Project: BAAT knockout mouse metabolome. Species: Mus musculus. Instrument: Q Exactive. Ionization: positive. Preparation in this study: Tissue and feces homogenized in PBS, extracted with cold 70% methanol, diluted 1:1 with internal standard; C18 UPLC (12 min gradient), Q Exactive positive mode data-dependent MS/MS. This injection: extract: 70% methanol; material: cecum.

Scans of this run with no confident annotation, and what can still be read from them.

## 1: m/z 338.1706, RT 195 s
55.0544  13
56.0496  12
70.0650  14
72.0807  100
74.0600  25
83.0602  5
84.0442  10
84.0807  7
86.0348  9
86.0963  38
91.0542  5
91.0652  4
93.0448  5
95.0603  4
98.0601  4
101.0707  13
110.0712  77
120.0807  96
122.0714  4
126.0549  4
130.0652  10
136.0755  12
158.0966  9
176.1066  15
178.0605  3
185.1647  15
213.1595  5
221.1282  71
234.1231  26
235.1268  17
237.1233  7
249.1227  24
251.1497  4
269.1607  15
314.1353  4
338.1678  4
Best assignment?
C16H24N3O5+; most likely C16H23N3O5 as [M+H]+. No structure assigned.
Peak assignments: 55.0544 C4H7+ | 56.0496 C3H6N+ | 70.0650 C4H8N+ | 72.0807 C4H10N+ | 74.0600 C3H8NO+ | 83.0602 C4H7N2+ | 84.0442 C4H6NO+ | 84.0807 C5H10N+ | 86.0963 C5H12N+ | 91.0542 C7H7+ | 93.0448 C5H5N2+ | 98.0601 C5H8NO+ | 101.0707 C4H9N2O+ | 110.0712 C5H8N3+ | 120.0807 C8H10N+ | 122.0714 C6H8N3+ | 126.0549 C6H8NO2+ | 130.0652 C9H8N+ | 136.0755 C8H10NO+ | 158.0966 C11H12N+ | 176.1066 C11H14NO+ | 185.1647 C10H21N2O+ | 213.1595 C11H21N2O2+ | 221.1282 C12H17N2O2+ | 234.1231 C12H16N3O2+ | 237.1233 C12H17N2O3+ | 249.1227 C13H17N2O3+ | 338.1678 C16H24N3O5+ (precursor)

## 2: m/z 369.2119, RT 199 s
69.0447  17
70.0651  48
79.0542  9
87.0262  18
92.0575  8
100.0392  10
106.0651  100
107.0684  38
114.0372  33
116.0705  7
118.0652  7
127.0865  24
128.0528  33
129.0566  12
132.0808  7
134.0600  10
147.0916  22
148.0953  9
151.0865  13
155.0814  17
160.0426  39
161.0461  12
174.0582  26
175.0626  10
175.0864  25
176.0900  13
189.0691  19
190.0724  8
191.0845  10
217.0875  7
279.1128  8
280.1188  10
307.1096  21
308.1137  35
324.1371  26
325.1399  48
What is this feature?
C17H29N4O5+; most likely C17H25N3O5 as [M+NH4]+. No structure assigned. A better scan would help confirm this.
Peak assignments: 69.0447 C3H5N2+ | 70.0651 C4H8N+ | 79.0542 C6H7+ | 100.0392 C4H6NO2+ | 106.0651 C7H8N+ | 116.0705 C5H10NO2+ | 118.0652 C8H8N+ | 127.0865 C6H11N2O+ | 132.0808 C9H10N+ | 134.0600 C8H8NO+ | 147.0916 C9H11N2+ | 151.0865 C8H11N2O+ | 155.0814 C7H11N2O2+ | 175.0864 C10H11N2O+ | 189.0691 C15H9+ | 191.0845 C15H11+

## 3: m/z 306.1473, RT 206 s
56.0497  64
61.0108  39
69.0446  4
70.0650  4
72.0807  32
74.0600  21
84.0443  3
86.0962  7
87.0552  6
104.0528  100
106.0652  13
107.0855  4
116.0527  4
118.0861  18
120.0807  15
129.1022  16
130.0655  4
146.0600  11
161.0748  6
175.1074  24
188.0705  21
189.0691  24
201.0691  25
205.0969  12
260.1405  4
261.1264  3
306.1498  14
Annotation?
Likely Met-Gly-Val, CSCCC(N)C(=O)NCC(=O)NC(C(=O)O)C(C)C or a close isomer (C12H23N3O4S, [M+H]+).
Chance of each structure for C12H23N3O4S [M+H]+: Met-Gly-Val, CSCCC(N)C(=O)NCC(=O)NC(C(=O)O)C(C)C: 73% | something else: 27%
Peak assignments: 56.0497 C3H6N+ | 61.0108 C2H5S+ | 69.0446 C3H5N2+ | 70.0650 C4H8N+ | 72.0807 C4H10N+ | 74.0600 C3H8NO+ | 86.0962 C5H12N+ | 87.0552 C3H7N2O+ | 104.0528 C4H10NS+ | 106.0652 C7H8N+ | 107.0855 C8H11+ | 118.0861 C5H12NO2+ | 120.0807 C8H10N+ | 129.1022 C6H13N2O+ | 146.0600 C9H8NO+ | 161.0748 C6H13N2OS+ | 175.1074 C7H15N2O3+ | 189.0691 C7H13N2O2S+ | 201.0691 C8H13N2O2S+ | 205.0969 C11H13N2O2+ | 306.1498 C12H24N3O4S+ (precursor)

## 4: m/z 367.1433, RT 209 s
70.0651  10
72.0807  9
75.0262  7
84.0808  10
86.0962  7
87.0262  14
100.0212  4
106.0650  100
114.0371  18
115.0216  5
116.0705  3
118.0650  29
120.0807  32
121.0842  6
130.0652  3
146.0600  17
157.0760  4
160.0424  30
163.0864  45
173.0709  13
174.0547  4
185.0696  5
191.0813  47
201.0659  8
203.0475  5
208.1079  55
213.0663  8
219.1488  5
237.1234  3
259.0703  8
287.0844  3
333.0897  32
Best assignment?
C16H23N4O4S+; most likely C16H22N4O4S as [M+H]+. No structure assigned.
Chance of each structure: Ampicillin, CC1(C)SC2C(NC(=O)C(N)c3ccccc3)C(=O)N2C1C(=O)O as [M+NH4]+: 19% | CC1(C)SC(C(NC(=O)C(N)c2ccccc2)C(N)=O)NC1C(=O)O as [M+H]+ (in silico): 7% | something else: 74%
Peak assignments: 70.0651 C4H8N+ | 72.0807 C4H10N+ | 75.0262 C3H7S+ | 84.0808 C5H10N+ | 86.0962 C5H12N+ | 87.0262 C4H7S+ | 100.0212 C4H6NS+ | 106.0650 C7H8N+ | 114.0371 C5H8NS+ | 115.0216 C5H7OS+ | 118.0650 C8H8N+ | 120.0807 C8H10N+ | 146.0600 C9H8NO+ | 160.0424 C6H10NO2S+ | 163.0864 C9H11N2O+ | 173.0709 C10H9N2O+ | 174.0547 C10H8NO2+ | 191.0813 C10H11N2O2+ | 208.1079 C10H14N3O2+ | 213.0663 C12H9N2O2+ | 219.1488 C13H19N2O+ | 259.0703 C13H11N2O4+

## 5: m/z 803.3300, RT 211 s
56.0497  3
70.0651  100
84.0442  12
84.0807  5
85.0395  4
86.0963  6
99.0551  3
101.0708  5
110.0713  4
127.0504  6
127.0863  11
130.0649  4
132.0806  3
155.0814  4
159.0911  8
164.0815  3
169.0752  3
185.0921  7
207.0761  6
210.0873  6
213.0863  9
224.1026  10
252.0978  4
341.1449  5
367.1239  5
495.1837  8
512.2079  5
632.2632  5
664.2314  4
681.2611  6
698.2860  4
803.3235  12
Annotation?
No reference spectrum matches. No confident formula. Fragments with one fitting formula: 159.0911 C10H11N2+, 127.0863 C6H11N2O+, 127.0504 C5H7N2O2+, 101.0708 C4H9N2O+, 86.0963 C5H12N+, 84.0442 C4H6NO+, 70.0651 C4H8N+. Often a marker: 70.0651 (proline immonium); isomers are possible.

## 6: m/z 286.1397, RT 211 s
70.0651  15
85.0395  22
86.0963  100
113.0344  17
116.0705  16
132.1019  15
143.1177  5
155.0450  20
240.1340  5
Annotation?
Best ion formula, uncertain: C12H20N3O5+. This spectrum alone may not be enough to confirm it.
Peak assignments: 70.0651 C4H8N+ | 85.0395 C3H5N2O+ | 86.0963 C5H12N+ | 113.0344 C4H5N2O2+ | 116.0705 C5H10NO2+ | 132.1019 C6H14NO2+ | 143.1177 C7H15N2O+ | 155.0450 C6H7N2O3+ | 240.1340 C11H18N3O3+

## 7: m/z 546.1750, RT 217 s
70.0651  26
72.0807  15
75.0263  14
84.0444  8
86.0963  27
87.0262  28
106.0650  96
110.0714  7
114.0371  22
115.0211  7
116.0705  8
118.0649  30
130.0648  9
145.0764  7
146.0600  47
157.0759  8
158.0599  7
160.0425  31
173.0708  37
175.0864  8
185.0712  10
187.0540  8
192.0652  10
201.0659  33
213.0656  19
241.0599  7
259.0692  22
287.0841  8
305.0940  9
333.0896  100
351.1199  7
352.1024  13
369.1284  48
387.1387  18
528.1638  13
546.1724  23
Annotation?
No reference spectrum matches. Formula candidates: C23H28N7O7S+ (score 0.37, explains 100%). Neutral losses: H2O to 528.1638. Fragments with one fitting formula: 157.0759 C10H9N2+, 145.0764 C9H9N2+, 130.0648 C9H8N+, 118.0649 C8H8N+, 116.0705 C5H10NO2+, 110.0714 C5H8N3+, 106.0650 C7H8N+, 86.0963 C5H12N+, 84.0444 C4H6NO+, 72.0807 C4H10N+, 70.0651 C4H8N+. Often a marker: 86.0963 (leucine or isoleucine immonium), 70.0651 (proline immonium); isomers are possible.

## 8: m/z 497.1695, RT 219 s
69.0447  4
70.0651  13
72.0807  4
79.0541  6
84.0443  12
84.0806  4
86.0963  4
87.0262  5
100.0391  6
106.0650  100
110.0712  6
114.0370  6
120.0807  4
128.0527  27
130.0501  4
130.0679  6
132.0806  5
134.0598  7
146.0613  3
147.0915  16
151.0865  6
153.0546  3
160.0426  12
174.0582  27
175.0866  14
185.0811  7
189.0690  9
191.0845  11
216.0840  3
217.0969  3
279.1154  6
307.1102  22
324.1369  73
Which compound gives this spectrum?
C21H29N4O8S+; most likely C21H28N4O8S as [M+H]+. No structure assigned.
Chance of each structure for C21H28N4O8S [M+H]+: CC1(C)SC(CNC(=O)C(NC(=O)NC(CCC(=O)O)C(=O)O)c2ccccc2)NC1C(=O)O (in silico): 11% | CC1(C)SC(C(NC(=O)C(N)c2ccccc2)C(=O)NC(CCC(=O)O)C(=O)O)NC1C(=O)O (in silico): 3% | CC1(C)SC(C(NC(=O)C(NC(=O)CCC(N)C(=O)O)c2ccccc2)C(=O)O)NC1C(=O)O (in silico): 3% | something else: 83%
Peak assignments: 69.0447 C3H5N2+ | 70.0651 C4H8N+ | 72.0807 C4H10N+ | 79.0541 C6H7+ | 84.0443 C4H6NO+ | 84.0806 C5H10N+ | 86.0963 C5H12N+ | 87.0262 C4H7S+ | 100.0391 C4H6NO2+ | 106.0650 C7H8N+ | 110.0712 C5H8N3+ | 114.0370 C5H8NS+ | 128.0527 C6H10NS+ | 130.0679 C6H12NS+ | 132.0806 C9H10N+ | 134.0598 C8H8NO+ | 147.0915 C9H11N2+ | 151.0865 C8H11N2O+ | 160.0426 C6H10NO2S+ | 174.0582 C7H12NO2S+ | 175.0866 C10H11N2O+ | 279.1154 C14H19N2O2S+ | 307.1102 C15H19N2O3S+ | 324.1369 C15H22N3O3S+

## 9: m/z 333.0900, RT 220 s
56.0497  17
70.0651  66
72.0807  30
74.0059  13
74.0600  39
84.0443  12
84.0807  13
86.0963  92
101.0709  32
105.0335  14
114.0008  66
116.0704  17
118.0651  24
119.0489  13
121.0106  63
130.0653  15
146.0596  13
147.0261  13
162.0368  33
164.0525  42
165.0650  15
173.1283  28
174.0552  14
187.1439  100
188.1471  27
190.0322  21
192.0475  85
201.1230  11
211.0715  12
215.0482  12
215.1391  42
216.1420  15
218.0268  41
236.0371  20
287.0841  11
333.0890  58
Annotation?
C16H17N2O4S+; most likely C16H16N2O4S as [M+H]+. No structure assigned.
Chance of each structure for C16H18N2O5S [M+H-H2O]+: CC1(C)SC2C(NC(=O)C(O)c3ccccc3)C(=O)N2C1C(=O)O: 11% | something else: 89%
Peak assignments: 56.0497 C3H6N+ | 70.0651 C4H8N+ | 72.0807 C4H10N+ | 74.0059 C2H4NS+ | 74.0600 C3H8NO+ | 84.0443 C4H6NO+ | 84.0807 C5H10N+ | 101.0709 C4H9N2O+ | 105.0335 C7H5O+ | 114.0008 C4H4NOS+ | 116.0704 C5H10NO2+ | 118.0651 C8H8N+ | 119.0489 C8H7O+ | 121.0106 C7H5S+ | 130.0653 C9H8N+ | 146.0596 C9H8NO+ | 147.0261 C9H7S+ | 162.0368 C9H8NS+ | 164.0525 C9H10NS+ | 165.0650 C8H9N2O2+ | 174.0552 C10H8NO2+ | 190.0322 C10H8NOS+ | 192.0475 C10H10NOS+ | 211.0715 C9H11N2O4+ | 215.0482 C8H11N2O3S+ | 218.0268 C11H8NO2S+ | 236.0371 C11H10NO3S+ | 287.0841 C15H15N2O2S+ | 333.0890 C16H17N2O4S+ (precursor)

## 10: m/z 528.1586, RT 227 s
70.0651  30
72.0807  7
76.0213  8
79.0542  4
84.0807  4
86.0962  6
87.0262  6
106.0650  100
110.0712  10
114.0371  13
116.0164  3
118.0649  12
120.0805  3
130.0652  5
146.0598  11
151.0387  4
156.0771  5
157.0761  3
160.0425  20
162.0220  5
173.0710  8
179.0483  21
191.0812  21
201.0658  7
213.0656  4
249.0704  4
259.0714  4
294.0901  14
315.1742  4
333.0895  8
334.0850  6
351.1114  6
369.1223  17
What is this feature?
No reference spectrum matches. No confident formula. Fragments with one fitting formula: 118.0649 C8H8N+, 110.0712 C5H8N3+, 106.0650 C7H8N+, 86.0962 C5H12N+, 72.0807 C4H10N+, 70.0651 C4H8N+. Often a marker: 70.0651 (proline immonium); isomers are possible.

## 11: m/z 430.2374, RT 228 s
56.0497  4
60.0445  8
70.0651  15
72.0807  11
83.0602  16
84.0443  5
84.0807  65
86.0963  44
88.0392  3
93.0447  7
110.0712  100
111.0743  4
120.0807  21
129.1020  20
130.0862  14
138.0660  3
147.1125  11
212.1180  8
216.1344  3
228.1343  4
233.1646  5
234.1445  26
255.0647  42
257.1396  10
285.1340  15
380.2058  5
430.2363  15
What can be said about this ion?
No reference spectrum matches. No confident formula. Fragments with one fitting formula: 147.1125 C6H15N2O2+, 130.0862 C6H12NO2+, 129.1020 C6H13N2O+, 120.0807 C8H10N+, 110.0712 C5H8N3+, 93.0447 C5H5N2+, 86.0963 C5H12N+, 84.0807 C5H10N+, 83.0602 C4H7N2+, 72.0807 C4H10N+, 70.0651 C4H8N+, 60.0445 C2H6NO+. Often a marker: 120.0807 (phenylalanine immonium), 110.0712 (histidine immonium), 86.0963 (leucine or isoleucine immonium); isomers are possible.

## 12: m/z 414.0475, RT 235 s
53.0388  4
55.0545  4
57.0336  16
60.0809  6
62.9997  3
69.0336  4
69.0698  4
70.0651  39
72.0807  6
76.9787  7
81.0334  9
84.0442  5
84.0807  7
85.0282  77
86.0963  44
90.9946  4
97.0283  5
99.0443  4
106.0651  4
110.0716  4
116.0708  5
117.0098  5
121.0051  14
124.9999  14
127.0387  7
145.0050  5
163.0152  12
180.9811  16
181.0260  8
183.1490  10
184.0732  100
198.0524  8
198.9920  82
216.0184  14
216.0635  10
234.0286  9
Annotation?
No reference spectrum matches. Formula candidates: C14H19NNaO8P2+ (score 0.12, explains 97%). Fragments with one fitting formula: 127.0387 C6H7O3+, 116.0708 C5H10NO2+, 86.0963 C5H12N+, 85.0282 C4H5O2+, 84.0807 C5H10N+, 81.0334 C5H5O+, 72.0807 C4H10N+, 70.0651 C4H8N+, 60.0809 C3H10N+, 57.0336 C3H5O+. Often a marker: 85.0282 (the acylcarnitine marker), 70.0651 (proline immonium); isomers are possible.

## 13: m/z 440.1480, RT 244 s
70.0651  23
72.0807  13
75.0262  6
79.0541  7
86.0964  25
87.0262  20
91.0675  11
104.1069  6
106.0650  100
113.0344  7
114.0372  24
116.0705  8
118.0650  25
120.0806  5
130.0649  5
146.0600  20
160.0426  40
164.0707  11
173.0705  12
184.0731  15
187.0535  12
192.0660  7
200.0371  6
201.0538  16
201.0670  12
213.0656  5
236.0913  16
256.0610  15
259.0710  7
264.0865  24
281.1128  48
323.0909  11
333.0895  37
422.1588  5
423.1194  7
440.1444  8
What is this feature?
C19H26N3O7S+; most likely C19H25N3O7S as [M+H]+. No structure assigned.
Peak assignments: 70.0651 C4H8N+ | 72.0807 C4H10N+ | 75.0262 C3H7S+ | 79.0541 C6H7+ | 86.0964 C5H12N+ | 87.0262 C4H7S+ | 104.1069 C5H14NO+ | 106.0650 C7H8N+ | 113.0344 C4H5N2O2+ | 114.0372 C5H8NS+ | 116.0705 C5H10NO2+ | 118.0650 C8H8N+ | 120.0806 C8H10N+ | 130.0649 C9H8N+ | 146.0600 C9H8NO+ | 160.0426 C6H10NO2S+ | 164.0707 C9H10NO2+ | 173.0705 C10H9N2O+ | 184.0731 C9H12O4+• | 192.0660 C10H10NO3+ | 200.0371 C8H10NO3S+ | 213.0656 C12H9N2O2+ | 236.0913 C12H14NO4+ | 259.0710 C13H11N2O4+ | 264.0865 C13H14NO5+ | 281.1128 C13H17N2O5+ | 323.0909 C11H19N2O7S+ | 333.0895 C16H17N2O4S+ | 440.1444 C19H26N3O7S+ (precursor)

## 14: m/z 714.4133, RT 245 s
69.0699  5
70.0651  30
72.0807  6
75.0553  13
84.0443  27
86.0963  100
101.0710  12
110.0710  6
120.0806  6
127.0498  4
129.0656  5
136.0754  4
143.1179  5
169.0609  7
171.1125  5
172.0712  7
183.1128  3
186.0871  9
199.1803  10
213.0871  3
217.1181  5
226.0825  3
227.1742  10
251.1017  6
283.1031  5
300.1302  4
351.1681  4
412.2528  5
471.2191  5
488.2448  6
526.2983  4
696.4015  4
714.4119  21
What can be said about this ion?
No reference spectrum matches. Formula candidates: C31H56N9O10+ (score 0.41, explains 100%). Fragments with one fitting formula: 172.0712 C6H10N3O3+, 169.0609 C7H9N2O3+, 143.1179 C7H15N2O+, 129.0656 C5H9N2O2+, 120.0806 C8H10N+, 110.0710 C5H8N3+, 101.0710 C4H9N2O+, 86.0963 C5H12N+, 84.0443 C4H6NO+, 75.0553 C2H7N2O+, 72.0807 C4H10N+, 70.0651 C4H8N+, 69.0699 C5H9+. Often a marker: 86.0963 (leucine or isoleucine immonium), 84.0443 (glutamate or glutamine fragment), 70.0651 (proline immonium); isomers are possible.

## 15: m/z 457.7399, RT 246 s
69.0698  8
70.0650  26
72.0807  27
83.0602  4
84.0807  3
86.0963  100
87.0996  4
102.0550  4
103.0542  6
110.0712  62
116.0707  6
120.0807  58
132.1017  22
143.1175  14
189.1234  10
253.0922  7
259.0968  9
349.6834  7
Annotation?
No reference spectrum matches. No confident formula. Fragments with one fitting formula: 143.1175 C7H15N2O+, 132.1017 C6H14NO2+, 120.0807 C8H10N+, 116.0707 C5H10NO2+, 110.0712 C5H8N3+, 103.0542 C8H7+, 86.0963 C5H12N+, 72.0807 C4H10N+, 70.0650 C4H8N+, 69.0698 C5H9+. Often a marker: 120.0807 (phenylalanine immonium), 110.0712 (histidine immonium), 86.0963 (leucine or isoleucine immonium); isomers are possible.

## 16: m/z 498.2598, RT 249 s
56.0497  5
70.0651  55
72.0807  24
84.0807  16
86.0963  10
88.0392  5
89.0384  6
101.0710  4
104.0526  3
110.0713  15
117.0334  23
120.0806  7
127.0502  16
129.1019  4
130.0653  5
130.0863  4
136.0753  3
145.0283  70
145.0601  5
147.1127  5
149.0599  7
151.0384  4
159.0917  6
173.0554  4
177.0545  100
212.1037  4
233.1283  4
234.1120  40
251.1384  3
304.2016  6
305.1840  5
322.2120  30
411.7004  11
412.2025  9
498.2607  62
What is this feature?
[M+H]+ of C27H35N3O6; a weak lead is COc1cc(C=CC(=O)NCCCCN(CCCN)C(=O)C=Cc2ccc(O)c(OC)c2)ccc1O or something close to it.
Peak assignments: 56.0497 C3H6N+ | 70.0651 C4H8N+ | 72.0807 C4H10N+ | 84.0807 C5H10N+ | 86.0963 C5H12N+ | 88.0392 C3H6NO2+ | 89.0384 C7H5+ | 110.0713 C5H8N3+ | 117.0334 C8H5O+ | 120.0806 C8H10N+ | 127.0502 C5H7N2O2+ | 129.1019 C6H13N2O+ | 130.0653 C9H8N+ | 130.0863 C6H12NO2+ | 145.0283 C9H5O2+ | 145.0601 C5H9N2O3+ | 147.1127 C6H15N2O2+ | 149.0599 C9H9O2+ | 159.0917 C10H11N2+ | 173.0554 C6H9N2O4+ | 177.0545 C10H9O3+ | 233.1283 C13H17N2O2+ | 234.1120 C13H16NO3+ | 304.2016 C17H26N3O2+ | 322.2120 C17H28N3O3+ | 412.2025 C26H26N3O2+ | 498.2607 C27H36N3O6+ (precursor)
